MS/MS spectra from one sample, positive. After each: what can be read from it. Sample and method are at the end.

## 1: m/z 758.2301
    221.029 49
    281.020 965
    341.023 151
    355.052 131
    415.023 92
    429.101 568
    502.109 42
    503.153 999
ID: Likely siloxane background ion. A better scan would help confirm this. Confidence 0.93. tR 4110 s.

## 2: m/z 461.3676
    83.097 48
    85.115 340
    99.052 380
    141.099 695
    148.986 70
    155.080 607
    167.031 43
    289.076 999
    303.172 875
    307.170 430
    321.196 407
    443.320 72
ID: Best ion formula, uncertain: C29H49O4+. A better scan would help confirm this. Much of the strong signal is not assigned to this ion. tR 4125 s.

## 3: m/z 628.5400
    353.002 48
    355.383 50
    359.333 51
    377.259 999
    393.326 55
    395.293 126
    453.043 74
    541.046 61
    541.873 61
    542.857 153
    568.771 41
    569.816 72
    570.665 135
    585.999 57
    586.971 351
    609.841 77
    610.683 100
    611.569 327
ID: Likely inorganic or metal-containing ion. A better scan would help confirm this. Confidence 0.78. tR 4156 s.

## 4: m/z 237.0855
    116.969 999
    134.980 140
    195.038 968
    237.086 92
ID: Likely calcium adduct ion: CaC8H21O3S+. Confidence 0.93. tR 4165 s.

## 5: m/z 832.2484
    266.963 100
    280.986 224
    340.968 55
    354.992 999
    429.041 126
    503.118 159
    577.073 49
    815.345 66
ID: Likely siloxane background ion. A better scan would help confirm this. Confidence 0.93. tR 4183 s.

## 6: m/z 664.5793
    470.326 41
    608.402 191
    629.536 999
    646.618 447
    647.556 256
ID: Likely inorganic or metal-containing ion. A better scan would help confirm this. Confidence 0.78. tR 4150 s.

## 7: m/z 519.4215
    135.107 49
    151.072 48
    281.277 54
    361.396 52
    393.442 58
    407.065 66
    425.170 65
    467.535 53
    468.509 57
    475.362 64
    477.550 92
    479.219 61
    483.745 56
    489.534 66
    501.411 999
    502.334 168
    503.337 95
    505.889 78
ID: Losses from the precursor: H2O to 501.411. Tentative formulas, best first: C31H55N2O4+ (score 0.54, explains 21%). If right, neutral C31H54N2O4, [M+H]+. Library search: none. tR 4162 s.

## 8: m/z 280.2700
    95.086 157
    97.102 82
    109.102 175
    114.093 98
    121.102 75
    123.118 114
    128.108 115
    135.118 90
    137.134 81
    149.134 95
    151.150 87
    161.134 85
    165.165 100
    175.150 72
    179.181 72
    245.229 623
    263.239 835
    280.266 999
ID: No formula scored well. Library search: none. tR 4154 s.

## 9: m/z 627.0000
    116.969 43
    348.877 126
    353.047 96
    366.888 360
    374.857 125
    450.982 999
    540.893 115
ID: Likely inorganic or metal-containing ion. Confidence 0.80. tR 4104 s.

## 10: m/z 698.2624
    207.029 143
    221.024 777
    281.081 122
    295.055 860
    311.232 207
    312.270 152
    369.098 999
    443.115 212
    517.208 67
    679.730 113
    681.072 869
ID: Likely siloxane background ion. A better scan would help confirm this. Confidence 0.93. tR 4133 s.

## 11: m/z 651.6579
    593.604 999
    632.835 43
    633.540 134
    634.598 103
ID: Likely inorganic or metal-containing ion. A better scan would help confirm this. Confidence 0.78. tR 4111 s.

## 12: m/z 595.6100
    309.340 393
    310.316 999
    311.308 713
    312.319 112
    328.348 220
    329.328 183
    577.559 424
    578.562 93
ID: Best ion formula, uncertain: C38H77N2O2+. What was isolated is the M+2 isotope of that ion. tR 4123 s.

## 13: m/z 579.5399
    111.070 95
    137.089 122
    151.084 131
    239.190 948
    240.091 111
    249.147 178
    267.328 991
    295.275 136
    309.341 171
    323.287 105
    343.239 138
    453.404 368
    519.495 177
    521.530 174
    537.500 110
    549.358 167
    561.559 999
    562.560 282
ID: Composition C37H71O4+; not identified further. A better scan would help confirm this. tR 4145 s.

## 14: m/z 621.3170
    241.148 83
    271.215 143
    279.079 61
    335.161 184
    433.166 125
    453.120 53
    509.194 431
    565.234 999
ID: Composition C33H51O7P2+; not identified further. A better scan would help confirm this. Much of the strong signal is not assigned to this ion. tR 4116 s.

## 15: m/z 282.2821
    95.087 75 "C7H11+"
    97.102 147 "C7H13+"
    100.077 65 "C5H10NO+"
    109.102 63 "C8H13+"
    111.118 109 "C8H15+"
    114.093 118 "C6H12NO+"
    121.102 60 "C9H13+"
    125.097 48 "C8H13O+"
    128.108 96 "C7H14NO+"
    135.118 96 "C10H15+"
    139.113 47 "C9H15O+"
    142.124 69 "C8H16NO+"
    149.134 84 "C11H17+"
    156.140 45 "C9H18NO+"
    163.150 58
    247.245 289 "C18H31+ (loss of H2O + NH3)"
    265.256 275 "C18H33O+ (loss of NH3)"
    282.282 999 "precursor"
ID: Tentatively the lipid FA 18:1 amide (C18H35NO, [M+H]+). Confidence 0.53. tR 4166 s.

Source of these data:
Sample origin: Mus musculus
Mass spectrometer: LTQ Orbitrap Velos
Preparation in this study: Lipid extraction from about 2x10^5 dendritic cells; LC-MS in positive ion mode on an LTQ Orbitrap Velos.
Sample metadata: treatment: West Nile virus wild type (WNV-NY); time: 4 h; material: dendritic cells; method: lipidomics, positive mode, LTQ Orbitrap Velos
Study: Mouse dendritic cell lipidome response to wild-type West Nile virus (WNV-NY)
Keywords: omics, proteomics, West Nile virus
